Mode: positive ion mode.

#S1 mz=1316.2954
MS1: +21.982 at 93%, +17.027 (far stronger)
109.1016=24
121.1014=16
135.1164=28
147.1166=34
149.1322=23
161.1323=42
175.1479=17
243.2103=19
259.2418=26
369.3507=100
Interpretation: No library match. No formula scored well. Eluted at 21.7 min. CE 30.

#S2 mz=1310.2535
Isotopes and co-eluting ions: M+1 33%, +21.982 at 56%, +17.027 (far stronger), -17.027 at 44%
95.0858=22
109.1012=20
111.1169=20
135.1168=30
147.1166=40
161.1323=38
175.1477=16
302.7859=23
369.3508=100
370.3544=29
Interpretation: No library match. No formula scored well. Eluted at 21.7 min. CE 30.

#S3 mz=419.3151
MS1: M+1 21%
57.0706=47 [C4H9+]
57.9941=9
71.0861=99 [C5H11+]
85.1016=72 [C6H13+]
149.0232=100 [C8H5O3+]
214.9218=10
248.0370=11
302.7915=21
373.7614=9
409.3103=11
Interpretation: C26H43O4+; most likely C26H42O4 as [M+H]+. No structure assigned. Likely class: Benzene and substituted derivatives. Eluted at 21.7 min. CE 30.
Ranked candidates for C26H42O4 [M+H]+: 0.30 Diisononyl phthalate, CC(C)CCCCCCOC(=O)c1ccccc1C(=O)OCCCCCCC(C)C; 0.05 Bis(3,5,5-trimethylhexyl) phthalate, CC(CCOC(=O)c1ccccc1C(=O)OCCC(C)CC(C)(C)C)CC(C)(C)C; 0.03 bis(2,4-dimethylheptyl) benzene-1,2-dicarboxylate, CCCC(C)CC(C)COC(=O)c1ccccc1C(=O)OCC(C)CC(C)CCC; 0.62 none of these

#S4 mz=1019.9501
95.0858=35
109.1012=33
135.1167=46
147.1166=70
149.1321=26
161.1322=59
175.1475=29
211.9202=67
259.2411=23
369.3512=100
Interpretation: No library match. No formula scored well. Eluted at 21.7 min. CE 30.

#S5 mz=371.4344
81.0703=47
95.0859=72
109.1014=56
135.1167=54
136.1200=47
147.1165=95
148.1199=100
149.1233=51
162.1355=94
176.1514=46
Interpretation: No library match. No formula scored well. The spectrum may be mixed. Eluted at 21.7 min. CE 30.

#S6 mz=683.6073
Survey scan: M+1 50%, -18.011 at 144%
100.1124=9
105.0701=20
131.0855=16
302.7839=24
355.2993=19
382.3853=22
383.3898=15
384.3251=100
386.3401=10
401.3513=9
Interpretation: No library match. Candidate ion formulas, none certain: C42H84O4P+ 0.08. Eluted at 21.8 min. CE 30.

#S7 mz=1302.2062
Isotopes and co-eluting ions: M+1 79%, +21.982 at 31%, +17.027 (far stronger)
95.0859=19 [C7H11+]
123.1168=22 [C9H15+]
135.1167=26 [C10H15+]
147.1167=44 [C11H15+]
149.1321=21 [C11H17+]
161.1322=41 [C12H17+]
175.1480=32 [C13H19+]
302.7834=49
369.3504=100
710.6195=26
Interpretation: Tentative composition C90H157O4+. This ion alone may not settle the call. Eluted at 21.8 min. CE 30.

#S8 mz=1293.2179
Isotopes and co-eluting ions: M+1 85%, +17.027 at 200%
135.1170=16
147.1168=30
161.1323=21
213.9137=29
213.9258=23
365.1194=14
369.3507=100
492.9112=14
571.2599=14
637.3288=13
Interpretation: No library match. No formula scored well. Eluted at 21.8 min. CE 30.

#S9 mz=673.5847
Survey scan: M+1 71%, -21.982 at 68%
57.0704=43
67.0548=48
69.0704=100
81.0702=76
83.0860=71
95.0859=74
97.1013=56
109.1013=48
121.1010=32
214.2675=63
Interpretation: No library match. No formula scored well. Eluted at 21.8 min. CE 30.

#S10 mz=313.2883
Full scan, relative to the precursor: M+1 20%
81.0703=13 [C6H9+]
91.0546=57 [C7H7+]
95.0857=13 [C7H11+]
142.1586=31
149.0230=15
172.1693=32
187.1478=17 [C14H19+]
302.7759=12
302.7968=38
313.2883=100 [C23H37+ precursor]
Interpretation: Tentative composition C23H37+. Eluted at 21.8 min. CE 30.
Ranked candidates for C23H36 [M+H]+: 0.09 C=C(C)C1CCC2C3CC=C4CC(C)CCC4(C)C3CCC12C; 0.07 CC1CC=C2CC3C(CCC4CCCCC43C)C3CCC1C23C; 0.06 CC1CCC2(C)C(=CCC3C4=CCC(C(C)(C)C)C4CCC32)C1; 0.05 CC=C1C(C)CC2C3CC=C4CC(C)CCC4(C)C3CCC12C; 0.73 none of these

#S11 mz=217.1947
95.0858=11 [C7H11+]
107.0856=9 [C8H11+]
109.1013=9 [C8H13+]
121.1011=12 [C9H13+ (C7H12 lost)]
135.1166=23 [C10H15+ (C6H10 lost)]
155.0700=24
157.0493=11
161.1320=17 [C12H17+ (C4H8 lost)]
173.0805=24
217.1949=100 [C16H25+ precursor]
Interpretation: Composition C16H25+; not identified further. Eluted at 21.8 min. CE 30.

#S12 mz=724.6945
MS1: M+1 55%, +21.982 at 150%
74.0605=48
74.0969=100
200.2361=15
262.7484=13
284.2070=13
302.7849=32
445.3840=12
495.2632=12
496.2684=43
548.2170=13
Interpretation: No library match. No formula scored well. Eluted at 21.8 min. CE 30.

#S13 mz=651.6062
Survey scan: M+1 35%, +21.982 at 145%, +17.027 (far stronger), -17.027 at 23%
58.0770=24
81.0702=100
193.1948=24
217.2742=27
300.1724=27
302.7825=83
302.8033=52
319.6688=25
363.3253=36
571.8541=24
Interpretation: A weak lead: CE 18:1, C45H78O2, [M+H]+. Much of the strong signal is not assigned to this ion. Eluted at 21.8 min. CE 30.

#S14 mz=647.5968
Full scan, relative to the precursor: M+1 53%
57.0705=76 [C4H9+]
69.0704=71 [C5H9+]
71.0860=74 [C5H11+]
81.0702=85 [C6H9+]
83.0859=78 [C6H11+]
95.0858=93 [C7H11+]
97.1015=71 [C7H13+]
109.1014=78 [C8H13+]
381.3832=85
383.3987=100
Interpretation: Tentative composition C42H79O4+. Eluted at 21.8 min. CE 30.

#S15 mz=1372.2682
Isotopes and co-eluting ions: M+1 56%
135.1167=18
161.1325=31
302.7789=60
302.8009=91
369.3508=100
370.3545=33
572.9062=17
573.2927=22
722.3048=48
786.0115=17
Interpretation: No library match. No formula scored well. Eluted at 21.8 min. CE 30.

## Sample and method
Mass spectrometer: Thermo Q Exactive HF-X Orbitrap
Sample metadata: run type: pooled QC; method: data-dependent MS2, positive mode; material: Hep3B Cells; chromatography: Reversed phase; Thermo Accucore C30 (150 x 2.1mm,2.6um)
Data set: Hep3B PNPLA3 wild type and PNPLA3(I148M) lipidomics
